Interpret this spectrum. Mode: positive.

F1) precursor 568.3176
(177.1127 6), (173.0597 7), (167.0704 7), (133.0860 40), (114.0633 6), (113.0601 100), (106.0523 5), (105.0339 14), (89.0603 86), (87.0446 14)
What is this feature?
Low-mass fragments fit 89.0603 C4H9O2+, 87.0446 C4H7O2+. Often a marker: 89.0603 (polyethylene glycol unit); isomers are possible. Retention 12.6 min.

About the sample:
Organism or sample type: Theonella swinhoei
Instrument: Q Exactive
Study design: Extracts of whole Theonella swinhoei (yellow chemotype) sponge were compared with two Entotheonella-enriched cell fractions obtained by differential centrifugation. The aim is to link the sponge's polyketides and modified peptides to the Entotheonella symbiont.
Strain: yellow chemotype
Title: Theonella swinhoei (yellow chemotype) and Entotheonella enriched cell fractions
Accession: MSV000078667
